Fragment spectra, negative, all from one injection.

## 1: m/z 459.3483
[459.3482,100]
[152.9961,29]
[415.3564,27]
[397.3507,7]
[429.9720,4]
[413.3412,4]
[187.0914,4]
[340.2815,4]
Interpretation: Tentative composition C29H47O4-. CE 27.5.

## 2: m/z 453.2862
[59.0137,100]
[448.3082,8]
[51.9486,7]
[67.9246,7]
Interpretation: Ion C25H41O7-, likely [M-H]- of C25H42O7; structure open. Confidence 0.76. CE 27.5.
Peak assignments: 59.0137 = C2H3O2-

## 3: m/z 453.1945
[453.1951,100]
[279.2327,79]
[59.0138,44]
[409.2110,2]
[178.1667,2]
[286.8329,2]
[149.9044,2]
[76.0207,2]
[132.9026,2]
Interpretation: Tentative formulas, best first: C23H33O7S- (65% of fragment height). By mass alone: 59.0138 C2H3O2-. CE 27.5.

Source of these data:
Organism listed for the study: Selaginella moellendorffii
Instrument: Q Exactive
Data set: Reference metabolome of Selaginella moellendorffii, several tissues, redundant spectra removed
